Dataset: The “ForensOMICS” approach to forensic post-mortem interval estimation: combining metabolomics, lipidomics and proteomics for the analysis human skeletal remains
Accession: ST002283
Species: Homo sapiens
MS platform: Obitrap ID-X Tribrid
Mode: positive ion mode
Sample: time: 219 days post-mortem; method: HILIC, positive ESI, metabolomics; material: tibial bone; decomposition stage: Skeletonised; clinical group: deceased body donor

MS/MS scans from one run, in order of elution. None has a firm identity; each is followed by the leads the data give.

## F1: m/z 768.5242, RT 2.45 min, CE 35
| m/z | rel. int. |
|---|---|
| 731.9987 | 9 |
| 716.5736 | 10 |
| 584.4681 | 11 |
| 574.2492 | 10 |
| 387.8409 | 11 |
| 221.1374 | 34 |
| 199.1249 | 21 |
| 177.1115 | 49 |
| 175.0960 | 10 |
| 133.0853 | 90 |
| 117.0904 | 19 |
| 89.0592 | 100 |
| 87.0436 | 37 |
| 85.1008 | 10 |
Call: No confident formula. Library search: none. The spectrum may be mixed.

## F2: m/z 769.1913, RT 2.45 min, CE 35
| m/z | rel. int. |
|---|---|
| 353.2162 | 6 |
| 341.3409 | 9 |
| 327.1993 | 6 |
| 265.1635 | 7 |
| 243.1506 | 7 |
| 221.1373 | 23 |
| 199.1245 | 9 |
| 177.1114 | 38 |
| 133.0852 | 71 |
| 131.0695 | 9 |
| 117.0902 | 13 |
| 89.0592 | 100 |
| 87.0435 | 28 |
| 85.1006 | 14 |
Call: No confident formula. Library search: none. The spectrum may be mixed.

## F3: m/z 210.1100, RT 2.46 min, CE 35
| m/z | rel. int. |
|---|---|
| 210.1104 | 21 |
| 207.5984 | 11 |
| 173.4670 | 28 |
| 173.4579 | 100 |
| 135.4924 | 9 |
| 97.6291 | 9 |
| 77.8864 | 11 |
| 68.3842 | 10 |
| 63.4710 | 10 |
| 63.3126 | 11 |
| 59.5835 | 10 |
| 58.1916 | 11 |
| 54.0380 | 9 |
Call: Best ion formula, uncertain: C9H17NNaO3+. A better scan would help confirm this. Much of the strong signal is not assigned to this ion.

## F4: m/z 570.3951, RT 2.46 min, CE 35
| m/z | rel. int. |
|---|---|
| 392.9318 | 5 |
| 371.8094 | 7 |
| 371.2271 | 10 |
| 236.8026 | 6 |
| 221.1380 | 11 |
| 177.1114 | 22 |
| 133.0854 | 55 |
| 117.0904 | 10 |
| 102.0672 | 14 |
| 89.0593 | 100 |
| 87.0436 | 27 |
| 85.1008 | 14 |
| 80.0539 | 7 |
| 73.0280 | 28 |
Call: No confident formula. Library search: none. The spectrum may be mixed.

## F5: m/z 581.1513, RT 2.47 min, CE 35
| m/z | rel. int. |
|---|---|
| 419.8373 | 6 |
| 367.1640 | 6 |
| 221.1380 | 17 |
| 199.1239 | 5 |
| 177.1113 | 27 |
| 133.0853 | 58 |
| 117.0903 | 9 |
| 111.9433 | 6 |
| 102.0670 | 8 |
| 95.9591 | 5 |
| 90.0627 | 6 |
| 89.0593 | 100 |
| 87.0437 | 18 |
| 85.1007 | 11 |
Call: No confident formula. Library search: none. The spectrum may be mixed.

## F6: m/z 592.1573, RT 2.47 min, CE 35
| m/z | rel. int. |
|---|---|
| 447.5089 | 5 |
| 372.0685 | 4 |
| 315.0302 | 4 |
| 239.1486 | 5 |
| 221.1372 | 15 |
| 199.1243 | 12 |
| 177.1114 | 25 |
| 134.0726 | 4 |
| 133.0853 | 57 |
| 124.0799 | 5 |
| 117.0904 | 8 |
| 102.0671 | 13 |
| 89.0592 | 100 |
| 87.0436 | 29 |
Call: No confident formula. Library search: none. The spectrum may be mixed.

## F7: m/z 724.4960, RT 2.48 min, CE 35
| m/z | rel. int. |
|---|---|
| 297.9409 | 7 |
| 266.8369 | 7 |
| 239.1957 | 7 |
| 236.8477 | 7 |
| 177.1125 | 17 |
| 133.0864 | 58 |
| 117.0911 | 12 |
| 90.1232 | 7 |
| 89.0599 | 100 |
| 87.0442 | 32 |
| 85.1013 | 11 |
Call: Likely multiply charged ion. This ion alone may not settle the call. (p = 0.90) The spectrum may be mixed.

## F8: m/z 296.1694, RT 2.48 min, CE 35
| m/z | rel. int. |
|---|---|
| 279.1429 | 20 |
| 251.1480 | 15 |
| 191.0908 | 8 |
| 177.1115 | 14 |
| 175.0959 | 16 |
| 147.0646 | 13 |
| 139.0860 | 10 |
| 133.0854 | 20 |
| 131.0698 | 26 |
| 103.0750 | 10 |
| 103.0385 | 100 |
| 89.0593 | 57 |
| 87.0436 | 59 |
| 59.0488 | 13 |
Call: [M+NH4]+ of C12H22O7; best candidate, uncertain: 1,4,7,10,13,16-hexaoxacyclooctadecan-2-one, O=C1COCCOCCOCCOCCOCCO1. (p = 0.65).
Peak formulas, by exact mass: 279.1429 = C12H23O7+ loss of NH3; 251.1480 = C11H23O6+ loss of CH3NO; 191.0908 = C8H15O5+; 177.1115 = C8H17O4+; 175.0959 = C8H15O4+; 147.0646 = C6H11O4+; 133.0854 = C6H13O3+; 131.0698 = C6H11O3+; 103.0750 = C5H11O2+; 103.0385 = C4H7O3+; 89.0593 = C4H9O2+; 87.0436 = C4H7O2+; 59.0488 = C3H7O+
Possible structures for C12H22O7 [M+NH4]+ (probability): 1,4,7,10,13,16-hexaoxacyclooctadecan-2-one, O=C1COCCOCCOCCOCCOCCO1 (0.65); something else (0.35)

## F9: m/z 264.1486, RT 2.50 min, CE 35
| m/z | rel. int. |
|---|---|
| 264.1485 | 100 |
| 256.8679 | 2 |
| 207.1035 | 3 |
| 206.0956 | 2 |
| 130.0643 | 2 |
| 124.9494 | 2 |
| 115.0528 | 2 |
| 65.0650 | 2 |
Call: Best ion formula, uncertain: C17H18N3+. (p = 0.83).
Peak formulas, by exact mass: 264.1485 = precursor; 207.1035 = C15H13N+•; 206.0956 = C15H12N+ loss of C2H6N2; 130.0643 = C9H8N+; 115.0528 = C9H7+
Possible structures for C17H17N3 [M+H]+ (probability): 4,5-bis(4-methylphenyl)-1H-imidazol-2-amine, Cc1ccc(-c2nc(N)[nH]c2-c2ccc(C)cc2)cc1 (0.46); something else (0.54)

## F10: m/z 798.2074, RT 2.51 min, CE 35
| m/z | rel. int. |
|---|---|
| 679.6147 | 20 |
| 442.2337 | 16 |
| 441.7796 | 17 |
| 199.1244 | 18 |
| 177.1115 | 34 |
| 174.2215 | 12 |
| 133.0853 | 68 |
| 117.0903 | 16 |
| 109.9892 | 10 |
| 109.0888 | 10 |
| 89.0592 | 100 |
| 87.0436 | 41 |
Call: No confident formula. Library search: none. The spectrum may be mixed.

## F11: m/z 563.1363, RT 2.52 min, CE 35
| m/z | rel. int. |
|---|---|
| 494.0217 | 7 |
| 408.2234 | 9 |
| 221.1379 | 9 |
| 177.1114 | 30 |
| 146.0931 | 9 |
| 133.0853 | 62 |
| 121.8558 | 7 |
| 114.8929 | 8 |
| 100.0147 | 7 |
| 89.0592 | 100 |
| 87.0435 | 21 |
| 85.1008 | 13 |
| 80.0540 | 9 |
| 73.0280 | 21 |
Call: Ranked ion formulas (unconfirmed): C26H27O14+ (73% of fragment height); C21H32KO15+ (73% of fragment height); C24H28NaO14+ (73% of fragment height). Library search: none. The spectrum may be mixed.

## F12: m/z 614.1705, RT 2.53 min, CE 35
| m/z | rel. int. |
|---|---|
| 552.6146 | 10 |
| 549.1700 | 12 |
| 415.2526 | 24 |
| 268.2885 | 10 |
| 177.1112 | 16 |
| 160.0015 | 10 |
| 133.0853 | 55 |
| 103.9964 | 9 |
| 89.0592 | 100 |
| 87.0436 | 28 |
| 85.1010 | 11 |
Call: No confident formula. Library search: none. The spectrum may be mixed.

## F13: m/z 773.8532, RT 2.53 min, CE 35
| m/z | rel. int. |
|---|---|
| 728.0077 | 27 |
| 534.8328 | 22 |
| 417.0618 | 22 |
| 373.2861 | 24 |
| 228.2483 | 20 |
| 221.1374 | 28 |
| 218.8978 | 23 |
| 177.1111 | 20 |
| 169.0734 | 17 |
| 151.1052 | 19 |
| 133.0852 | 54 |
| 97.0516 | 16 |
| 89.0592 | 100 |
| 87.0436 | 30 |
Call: No confident formula. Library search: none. The spectrum may be mixed.

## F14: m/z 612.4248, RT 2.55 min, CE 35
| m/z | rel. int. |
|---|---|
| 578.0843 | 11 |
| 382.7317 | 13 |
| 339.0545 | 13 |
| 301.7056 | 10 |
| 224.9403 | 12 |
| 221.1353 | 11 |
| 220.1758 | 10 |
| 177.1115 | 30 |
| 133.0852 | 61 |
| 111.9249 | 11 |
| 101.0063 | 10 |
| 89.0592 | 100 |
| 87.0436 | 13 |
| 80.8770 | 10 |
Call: No confident formula. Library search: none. The spectrum may be mixed.

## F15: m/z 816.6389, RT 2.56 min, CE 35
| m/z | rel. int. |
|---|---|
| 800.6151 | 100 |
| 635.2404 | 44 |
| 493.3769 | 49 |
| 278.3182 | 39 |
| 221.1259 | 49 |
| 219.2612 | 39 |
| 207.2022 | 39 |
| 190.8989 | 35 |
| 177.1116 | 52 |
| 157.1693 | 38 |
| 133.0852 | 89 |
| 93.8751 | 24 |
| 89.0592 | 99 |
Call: Likely formula C42H86O13 ([M+NH4]+, ion C42H90NO13+).

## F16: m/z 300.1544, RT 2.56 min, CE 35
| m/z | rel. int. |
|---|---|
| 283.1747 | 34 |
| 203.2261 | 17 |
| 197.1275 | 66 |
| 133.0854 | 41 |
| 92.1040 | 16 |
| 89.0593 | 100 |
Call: Best ion formula, uncertain: C13H22N3O5+. The call may need more than this one scan. (p = 0.83) The spectrum may be mixed.
Peak formulas, by exact mass: 197.1275 = C10H17N2O2+; 133.0854 = C6H13O3+; 89.0593 = C4H9O2+

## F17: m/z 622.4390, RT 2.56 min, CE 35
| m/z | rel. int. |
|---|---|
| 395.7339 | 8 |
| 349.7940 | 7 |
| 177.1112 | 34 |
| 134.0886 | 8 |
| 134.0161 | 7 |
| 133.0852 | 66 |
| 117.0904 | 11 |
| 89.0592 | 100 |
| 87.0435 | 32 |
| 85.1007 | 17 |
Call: No confident formula. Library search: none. The spectrum may be mixed.

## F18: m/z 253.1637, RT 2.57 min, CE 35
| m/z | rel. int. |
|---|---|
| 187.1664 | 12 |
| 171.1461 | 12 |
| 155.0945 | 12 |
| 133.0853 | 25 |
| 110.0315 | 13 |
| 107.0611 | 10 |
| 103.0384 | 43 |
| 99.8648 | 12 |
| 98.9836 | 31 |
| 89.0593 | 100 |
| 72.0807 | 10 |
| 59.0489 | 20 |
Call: Best ion formula, uncertain: C11H25O6+. A better scan would help confirm this. (p = 0.83).
Peak formulas, by exact mass: 133.0853 = C6H13O3+; 103.0384 = C4H7O3+; 89.0593 = C4H9O2+; 59.0489 = C3H7O+
Possible structures for C11H24O6 [M+H]+ (probability): 2,5,8,11,14-Pentaoxahexadecan-16-ol, COCCOCCOCCOCCOCCO (0.15); COCCOCCOCOCCOCCOC (0.05); 2,3,4,5,6-pentamethoxyhexan-1-ol, COCC(OC)C(OC)C(OC)C(CO)OC (0.04); 1,2,4,5,6-pentamethoxyhexan-3-ol, COCC(OC)C(O)C(OC)C(COC)OC (0.03); something else (0.73)

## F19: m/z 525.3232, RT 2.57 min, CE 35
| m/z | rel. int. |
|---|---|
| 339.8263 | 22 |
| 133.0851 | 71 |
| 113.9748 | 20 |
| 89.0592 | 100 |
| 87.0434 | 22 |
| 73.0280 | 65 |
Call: Ranked ion formulas (unconfirmed): C29H49O6S+ (77% of fragment height). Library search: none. The spectrum may be mixed.

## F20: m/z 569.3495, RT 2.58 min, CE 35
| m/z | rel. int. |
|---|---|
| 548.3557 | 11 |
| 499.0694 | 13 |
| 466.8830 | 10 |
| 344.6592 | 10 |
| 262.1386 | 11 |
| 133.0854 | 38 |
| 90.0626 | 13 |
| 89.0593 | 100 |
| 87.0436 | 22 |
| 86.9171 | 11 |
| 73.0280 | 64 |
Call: No confident formula. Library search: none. The spectrum may be mixed.

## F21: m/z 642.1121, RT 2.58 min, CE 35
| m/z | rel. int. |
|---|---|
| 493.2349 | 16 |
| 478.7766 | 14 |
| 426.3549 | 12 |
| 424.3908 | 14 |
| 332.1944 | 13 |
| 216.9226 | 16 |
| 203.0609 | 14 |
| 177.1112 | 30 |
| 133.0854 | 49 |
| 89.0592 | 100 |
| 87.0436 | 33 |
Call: No confident formula. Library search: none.

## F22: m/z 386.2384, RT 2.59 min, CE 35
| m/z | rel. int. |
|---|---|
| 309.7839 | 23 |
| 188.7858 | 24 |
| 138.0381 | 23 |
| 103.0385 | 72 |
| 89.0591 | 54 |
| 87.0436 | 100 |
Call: No confident formula. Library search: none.

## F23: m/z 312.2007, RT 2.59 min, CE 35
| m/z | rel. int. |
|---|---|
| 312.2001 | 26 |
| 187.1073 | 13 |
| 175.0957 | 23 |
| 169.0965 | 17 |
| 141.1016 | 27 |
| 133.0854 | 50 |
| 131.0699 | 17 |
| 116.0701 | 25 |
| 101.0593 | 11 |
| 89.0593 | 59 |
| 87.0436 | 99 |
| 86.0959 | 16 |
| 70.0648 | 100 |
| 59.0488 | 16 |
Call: Best ion formula, uncertain: C13H30NO7+. (p = 0.73).
Peak formulas, by exact mass: 312.2001 = precursor; 133.0854 = C6H13O3+; 131.0699 = C6H11O3+; 116.0701 = C5H10NO2+; 101.0593 = C5H9O2+; 89.0593 = C4H9O2+; 87.0436 = C4H7O2+; 86.0959 = C5H12N+; 70.0648 = C4H8N+; 59.0488 = C3H7O+

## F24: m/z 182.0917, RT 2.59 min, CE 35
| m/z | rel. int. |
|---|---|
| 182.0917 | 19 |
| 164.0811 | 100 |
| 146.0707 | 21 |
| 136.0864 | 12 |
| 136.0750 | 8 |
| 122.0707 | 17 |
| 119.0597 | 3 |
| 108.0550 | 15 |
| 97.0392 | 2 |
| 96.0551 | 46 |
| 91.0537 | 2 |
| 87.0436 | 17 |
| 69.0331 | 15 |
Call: [M+H]+ of C8H11N3O2; best candidate, uncertain: 4-(pyrimidin-2-ylamino)butanoic acid, O=C(O)CCCNc1ncccn1. (p = 0.50).
Peak formulas, by exact mass: 182.0917 = precursor; 164.0811 = C8H10N3O+ loss of H2O; 146.0707 = C8H8N3+ loss of 2 H2O; 136.0864 = C7H10N3+ loss of CH2O2; 122.0707 = C6H8N3+ loss of C2H4O2; 108.0550 = C5H6N3+ loss of C3H6O2; 96.0551 = C4H6N3+ loss of C4H6O2; 87.0436 = C4H7O2+ loss of C4H5N3; 69.0331 = C4H5O+
Possible structures for C8H11N3O2 [M+H]+ (probability): 4-(pyrimidin-2-ylamino)butanoic acid, O=C(O)CCCNc1ncccn1 (0.50); something else (0.50)

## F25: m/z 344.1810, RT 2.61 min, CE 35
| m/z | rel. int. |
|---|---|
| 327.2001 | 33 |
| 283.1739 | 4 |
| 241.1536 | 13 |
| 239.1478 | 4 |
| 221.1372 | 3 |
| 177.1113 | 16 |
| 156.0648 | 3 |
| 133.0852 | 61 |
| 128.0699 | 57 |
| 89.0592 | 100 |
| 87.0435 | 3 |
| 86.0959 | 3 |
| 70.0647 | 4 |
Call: Best ion formula, uncertain: C15H26N3O6+. (p = 0.51) The spectrum may be mixed.
Peak formulas, by exact mass: 241.1536 = C12H21N2O3+; 177.1113 = C8H17O4+; 133.0852 = C6H13O3+; 128.0699 = C6H10NO2+; 89.0592 = C4H9O2+

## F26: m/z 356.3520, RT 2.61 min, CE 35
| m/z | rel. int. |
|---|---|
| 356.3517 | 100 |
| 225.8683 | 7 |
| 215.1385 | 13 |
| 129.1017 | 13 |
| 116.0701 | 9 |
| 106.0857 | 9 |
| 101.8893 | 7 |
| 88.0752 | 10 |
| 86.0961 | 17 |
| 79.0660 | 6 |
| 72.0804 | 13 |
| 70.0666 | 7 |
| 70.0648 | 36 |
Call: Likely formula C22H45NO2 ([M+H]+, ion C22H46NO2+). A better scan would help confirm this. (p = 0.72) The spectrum may be mixed.
Peak formulas, by exact mass: 356.3517 = precursor; 116.0701 = C5H10NO2+; 106.0857 = C4H12NO2+; 88.0752 = C4H10NO+; 86.0961 = C5H12N+; 72.0804 = C4H10N+; 70.0648 = C4H8N+

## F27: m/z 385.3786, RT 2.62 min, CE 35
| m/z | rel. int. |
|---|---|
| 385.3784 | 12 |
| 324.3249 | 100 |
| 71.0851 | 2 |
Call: Tentatively N,N-dimethyl-3-(octadecanoylamino)propan-1-amine oxide, CCCCCCCCCCCCCCCCCC(=O)NCCC[N+](C)(C)[O-] or a related isomer (C23H48N2O2, [M+H]+). A better scan would help confirm this. (p = 0.52).
Peak formulas, by exact mass: 385.3784 = precursor; 324.3249 = C21H42NO+ loss of C2H7NO
Possible structures for C23H48N2O2 [M+H]+ (probability): N,N-dimethyl-3-(octadecanoylamino)propan-1-amine oxide, CCCCCCCCCCCCCCCCCC(=O)NCCC[N+](C)(C)[O-] (0.52); CC(C)CCCCCCCCCCCCCCC(=O)NCCC[N+](C)(C)[O-] (0.04); something else (0.44)

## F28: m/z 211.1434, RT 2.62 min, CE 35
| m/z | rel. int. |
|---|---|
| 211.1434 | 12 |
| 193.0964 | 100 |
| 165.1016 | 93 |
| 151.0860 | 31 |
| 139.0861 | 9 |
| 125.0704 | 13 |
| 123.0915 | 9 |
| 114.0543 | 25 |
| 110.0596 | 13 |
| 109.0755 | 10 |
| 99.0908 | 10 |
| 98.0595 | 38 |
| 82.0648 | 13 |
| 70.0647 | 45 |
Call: Mass differences fit C2H6O to 165.1016. No confident formula. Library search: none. The spectrum may be mixed.

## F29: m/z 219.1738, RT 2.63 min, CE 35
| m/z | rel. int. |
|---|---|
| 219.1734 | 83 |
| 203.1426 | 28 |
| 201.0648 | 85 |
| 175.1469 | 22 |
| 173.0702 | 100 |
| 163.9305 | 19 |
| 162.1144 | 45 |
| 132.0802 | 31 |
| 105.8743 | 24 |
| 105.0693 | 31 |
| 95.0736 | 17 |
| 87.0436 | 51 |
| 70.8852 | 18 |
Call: Composition C15H23O+; not identified further. A better scan would help confirm this.
